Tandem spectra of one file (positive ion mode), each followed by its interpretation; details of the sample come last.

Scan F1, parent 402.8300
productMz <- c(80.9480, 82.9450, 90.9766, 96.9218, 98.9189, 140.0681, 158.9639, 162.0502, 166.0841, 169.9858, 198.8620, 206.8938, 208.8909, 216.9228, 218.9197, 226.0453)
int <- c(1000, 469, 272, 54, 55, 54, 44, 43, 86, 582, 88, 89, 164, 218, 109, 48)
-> Likely inorganic or metal-containing ion. Retention 0.3 min.

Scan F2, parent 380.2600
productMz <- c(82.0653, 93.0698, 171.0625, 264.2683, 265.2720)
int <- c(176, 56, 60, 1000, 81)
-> By mass alone: 93.0698 C7H9+, 82.0653 C5H8N+. Retention 5.6 min.

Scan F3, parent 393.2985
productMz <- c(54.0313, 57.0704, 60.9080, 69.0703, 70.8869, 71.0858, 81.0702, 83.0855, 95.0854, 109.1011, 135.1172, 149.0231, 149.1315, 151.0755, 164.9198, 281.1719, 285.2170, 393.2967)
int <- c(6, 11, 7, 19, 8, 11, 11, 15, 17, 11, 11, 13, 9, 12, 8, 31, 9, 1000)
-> By mass alone: 135.1172 C10H15+, 109.1011 C8H13+, 95.0854 C7H11+, 83.0855 C6H11+, 81.0702 C6H9+, 71.0858 C5H11+, 69.0703 C5H9+, 57.0704 C4H9+. Retention 9.0 min.

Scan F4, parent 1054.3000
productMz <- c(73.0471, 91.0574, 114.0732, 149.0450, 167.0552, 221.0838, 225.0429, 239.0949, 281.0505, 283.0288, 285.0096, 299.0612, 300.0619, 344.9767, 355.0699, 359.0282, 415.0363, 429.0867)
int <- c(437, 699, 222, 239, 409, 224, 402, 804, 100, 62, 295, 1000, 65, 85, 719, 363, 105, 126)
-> Likely siloxane background ion. Retention 11.5 min.

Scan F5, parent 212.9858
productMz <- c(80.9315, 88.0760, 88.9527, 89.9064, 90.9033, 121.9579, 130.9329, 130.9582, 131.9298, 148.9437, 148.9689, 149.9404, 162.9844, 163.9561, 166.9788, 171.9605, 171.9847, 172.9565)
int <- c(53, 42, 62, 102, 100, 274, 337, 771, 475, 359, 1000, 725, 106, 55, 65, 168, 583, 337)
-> Likely inorganic or metal-containing ion. Retention 6.5 min.

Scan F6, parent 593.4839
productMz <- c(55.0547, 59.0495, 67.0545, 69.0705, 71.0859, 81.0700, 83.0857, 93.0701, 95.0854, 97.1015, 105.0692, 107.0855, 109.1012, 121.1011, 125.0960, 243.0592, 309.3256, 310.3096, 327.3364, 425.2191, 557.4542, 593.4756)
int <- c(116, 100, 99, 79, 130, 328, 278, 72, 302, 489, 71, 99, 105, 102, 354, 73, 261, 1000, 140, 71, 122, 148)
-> By mass alone: 125.0960 C8H13O+, 121.1011 C9H13+, 109.1012 C8H13+, 107.0855 C8H11+, 97.1015 C7H13+, 95.0854 C7H11+, 93.0701 C7H9+, 83.0857 C6H11+, 81.0700 C6H9+, 71.0859 C5H11+, 69.0705 C5H9+, 67.0545 C5H7+, 59.0495 C3H7O+, 55.0547 C4H7+. Retention 9.4 min.

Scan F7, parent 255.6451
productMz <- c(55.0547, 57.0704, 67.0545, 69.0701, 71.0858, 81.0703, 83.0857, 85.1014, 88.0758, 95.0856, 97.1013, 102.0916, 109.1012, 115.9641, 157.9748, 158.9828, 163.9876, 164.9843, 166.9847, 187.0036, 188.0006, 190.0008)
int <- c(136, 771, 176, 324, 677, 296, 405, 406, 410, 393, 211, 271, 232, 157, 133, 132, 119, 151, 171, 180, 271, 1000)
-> By mass alone: 55.0547 C4H7+. Retention 7.8 min.

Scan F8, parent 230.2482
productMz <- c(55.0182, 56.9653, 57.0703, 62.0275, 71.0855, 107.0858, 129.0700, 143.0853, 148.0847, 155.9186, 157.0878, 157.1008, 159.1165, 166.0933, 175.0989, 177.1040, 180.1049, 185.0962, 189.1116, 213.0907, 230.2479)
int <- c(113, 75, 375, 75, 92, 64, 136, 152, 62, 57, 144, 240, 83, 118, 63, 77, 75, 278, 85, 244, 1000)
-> Tentative composition C14H32NO+. Retention 5.9 min.

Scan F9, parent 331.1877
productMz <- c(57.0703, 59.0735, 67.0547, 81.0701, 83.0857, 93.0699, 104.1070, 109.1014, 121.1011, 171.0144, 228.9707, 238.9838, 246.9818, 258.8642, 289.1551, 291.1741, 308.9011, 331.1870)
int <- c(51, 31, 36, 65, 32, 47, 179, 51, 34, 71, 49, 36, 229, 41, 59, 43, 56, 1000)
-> Composition C18H28NaO4+; not identified further. Another ion of the same compound would help confirm this. Retention 6.2 min.

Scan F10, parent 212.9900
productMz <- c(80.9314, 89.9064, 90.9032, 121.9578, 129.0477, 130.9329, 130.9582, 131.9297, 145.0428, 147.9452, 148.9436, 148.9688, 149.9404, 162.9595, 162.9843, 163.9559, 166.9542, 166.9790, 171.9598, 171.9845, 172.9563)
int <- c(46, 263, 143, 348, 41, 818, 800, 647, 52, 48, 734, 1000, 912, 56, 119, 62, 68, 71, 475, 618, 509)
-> Likely inorganic or metal-containing ion. Retention 8.0 min.

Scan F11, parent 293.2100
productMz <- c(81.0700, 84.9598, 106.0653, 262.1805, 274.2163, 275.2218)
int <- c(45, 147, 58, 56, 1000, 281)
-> Tentative composition C18H29O3+. This scan alone may not settle the call. Retention 4.2 min.

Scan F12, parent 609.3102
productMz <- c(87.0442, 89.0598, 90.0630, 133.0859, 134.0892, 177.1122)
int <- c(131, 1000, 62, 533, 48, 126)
annotation <- c("C4H7O2+", "C4H9O2+", NA, "C6H13O3+", NA, "C8H17O4+")
-> Tentative composition C26H50NaO14+. Another ion of the same compound would help confirm this. Retention 3.0 min.

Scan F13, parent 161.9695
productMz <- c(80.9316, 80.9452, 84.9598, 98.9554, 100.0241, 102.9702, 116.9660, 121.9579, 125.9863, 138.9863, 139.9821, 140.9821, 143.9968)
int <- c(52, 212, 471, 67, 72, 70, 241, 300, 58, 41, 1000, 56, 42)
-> Likely inorganic or metal-containing ion. Retention 1.8 min.

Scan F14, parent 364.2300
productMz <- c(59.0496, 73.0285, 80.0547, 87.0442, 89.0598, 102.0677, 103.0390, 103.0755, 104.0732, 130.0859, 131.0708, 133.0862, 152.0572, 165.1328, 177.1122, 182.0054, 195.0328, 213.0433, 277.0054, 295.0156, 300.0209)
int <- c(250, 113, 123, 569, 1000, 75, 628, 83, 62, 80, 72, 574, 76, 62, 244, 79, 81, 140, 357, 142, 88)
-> By mass alone: 133.0862 C6H13O3+, 131.0708 C6H11O3+, 103.0755 C5H11O2+, 103.0390 C4H7O3+, 89.0598 C4H9O2+, 87.0442 C4H7O2+, 73.0285 C3H5O2+, 59.0496 C3H7O+. Often a marker: 133.0862 (polyethylene glycol unit), 89.0598 (polyethylene glycol unit); isomers are possible. Retention 3.2 min.

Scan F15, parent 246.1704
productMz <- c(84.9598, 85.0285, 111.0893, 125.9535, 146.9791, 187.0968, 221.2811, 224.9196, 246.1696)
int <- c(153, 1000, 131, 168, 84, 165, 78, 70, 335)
annotation <- c(NA, "C4H5O2+ loss of C8H19NO2", NA, NA, NA, "C9H15O4+ loss of C3H9N", NA, NA, "C12H24NO4+ (precursor)")
-> Tentative composition C12H24NO4+. Retention 1.5 min.

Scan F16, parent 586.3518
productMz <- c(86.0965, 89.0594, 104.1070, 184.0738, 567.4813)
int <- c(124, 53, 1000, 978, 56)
annotation <- c("C5H12N+", NA, "C5H14NO+", "C5H15NO4P+", NA)
-> Likely the lipid PC 22:4 (C30H52NO8P, [M+H]+). Retention 5.4 min.

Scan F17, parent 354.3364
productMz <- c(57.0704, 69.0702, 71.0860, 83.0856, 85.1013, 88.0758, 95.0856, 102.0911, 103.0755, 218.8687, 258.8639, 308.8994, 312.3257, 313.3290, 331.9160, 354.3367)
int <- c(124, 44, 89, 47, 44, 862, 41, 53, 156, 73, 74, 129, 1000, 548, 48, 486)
annotation <- c("C4H9+", "C5H9+", "C5H11+", "C6H11+", "C6H13+", "C4H10NO+", "C7H11+", "C5H12NO+", "C5H11O2+", NA, NA, NA, "C20H42NO+ loss of C2H2O", NA, NA, "C22H44NO2+ (precursor)")
-> Ion C22H44NO2+, likely [M+H]+ of C22H43NO2; structure open. Retention 9.0 min.

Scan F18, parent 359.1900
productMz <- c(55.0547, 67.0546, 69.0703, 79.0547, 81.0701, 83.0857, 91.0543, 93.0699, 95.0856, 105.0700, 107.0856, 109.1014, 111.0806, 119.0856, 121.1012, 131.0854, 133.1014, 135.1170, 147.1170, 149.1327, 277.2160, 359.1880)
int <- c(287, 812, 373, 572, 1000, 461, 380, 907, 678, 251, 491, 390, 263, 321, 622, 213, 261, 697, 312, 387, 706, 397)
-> Candidate ion formulas, none certain: C19H27N4OS+ 0.46. By mass alone: 149.1327 C11H17+, 147.1170 C11H15+, 135.1170 C10H15+, 133.1014 C10H13+, 131.0854 C10H11+, 121.1012 C9H13+, 119.0856 C9H11+, 111.0806 C7H11O+, 109.1014 C8H13+, 107.0856 C8H11+, 105.0700 C8H9+, 95.0856 C7H11+, 93.0699 C7H9+, 91.0543 C7H7+, 83.0857 C6H11+, 81.0701 C6H9+, 79.0547 C6H7+, 69.0703 C5H9+, 67.0546 C5H7+, 55.0547 C4H7+. Often a marker: 91.0543 (benzyl or tropylium); isomers are possible. Retention 4.5 min.

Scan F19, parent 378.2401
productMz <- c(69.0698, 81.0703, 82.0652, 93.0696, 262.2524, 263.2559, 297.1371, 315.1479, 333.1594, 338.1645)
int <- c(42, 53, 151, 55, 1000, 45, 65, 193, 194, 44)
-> Tentative composition C18H37NO5P+. Retention 5.3 min.

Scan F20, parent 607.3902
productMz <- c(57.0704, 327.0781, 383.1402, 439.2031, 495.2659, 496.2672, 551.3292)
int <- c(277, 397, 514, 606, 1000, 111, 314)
annotation <- c("C4H9+", "C18H16O4P+", "C22H24O4P+", "C26H32O4P+ loss of C12H24", "C30H40O4P+ loss of C8H16", NA, "C34H48O4P+ loss of C4H8")
-> Ion C38H56O4P+, likely [M+H]+ of C38H55O4P; structure open. Class: Organic phosphoric acids and derivatives. Retention 10.6 min.
Possible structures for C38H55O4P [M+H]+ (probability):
CC(C)(C)c1ccc(OP(=O)(Oc2ccc(C(C)(C)C)cc2C(C)(C)C)Oc2ccc(C(C)(C)C)cc2C(C)(C)C)cc1 (in silico) 0.20
not listed 0.80

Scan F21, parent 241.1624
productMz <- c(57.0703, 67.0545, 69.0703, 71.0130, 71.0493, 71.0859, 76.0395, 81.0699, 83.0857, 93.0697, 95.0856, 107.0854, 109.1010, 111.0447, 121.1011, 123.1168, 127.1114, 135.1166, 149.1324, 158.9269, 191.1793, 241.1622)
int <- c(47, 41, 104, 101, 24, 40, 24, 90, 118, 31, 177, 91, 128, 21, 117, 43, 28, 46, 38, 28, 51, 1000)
annotation <- c("C4H9+ loss of C10H16OS", "C5H7+ loss of C9H18OS", "C5H9+ loss of C9H16OS", NA, "C4H7O+ loss of C10H18S", "C5H11+ loss of C9H14OS", NA, "C6H9+ loss of C8H16OS", "C6H11+ loss of C8H14OS", "C7H9+ loss of C7H16OS", "C7H11+ loss of C7H14OS", "C8H11+ loss of C6H14OS", "C8H13+ loss of C6H12OS", NA, "C9H13+ loss of C5H12OS", "C9H15+ loss of C5H10OS", "C8H15O+ loss of C6H10S", "C10H15+ loss of C4H10OS", "C11H17+ loss of C3H8OS", NA, "C14H23+ loss of H2OS", "C14H25OS+ (precursor)")
-> Ion C14H25OS+, likely [M+H]+ of C14H24OS; structure open. This scan alone may not settle the call. Retention 5.0 min.

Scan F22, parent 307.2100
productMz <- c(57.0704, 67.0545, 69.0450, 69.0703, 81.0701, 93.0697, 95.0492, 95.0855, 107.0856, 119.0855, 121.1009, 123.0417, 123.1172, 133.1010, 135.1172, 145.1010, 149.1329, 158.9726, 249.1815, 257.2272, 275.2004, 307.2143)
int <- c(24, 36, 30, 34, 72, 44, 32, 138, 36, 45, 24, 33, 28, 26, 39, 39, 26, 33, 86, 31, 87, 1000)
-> By mass alone: 149.1329 C11H17+, 145.1010 C11H13+, 135.1172 C10H15+, 133.1010 C10H13+, 123.1172 C9H15+, 121.1009 C9H13+, 119.0855 C9H11+, 107.0856 C8H11+, 95.0855 C7H11+, 95.0492 C6H7O+, 93.0697 C7H9+, 81.0701 C6H9+, 69.0703 C5H9+, 69.0450 C3H5N2+, 67.0545 C5H7+, 57.0704 C4H9+. Retention 6.5 min.

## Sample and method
Organism or sample type: Mus musculus
Acquired on: Q Exactive
Sample metadata: treatment: sleep deprivation; method: C18 reverse phase, positive mode, Q Exactive; strain: C57BL/6N; material: serum; extract: methanol-water (4:1)
Dataset: ONR Primary - plasma
Tags: sleep, GNPS, plasma, metabolomics
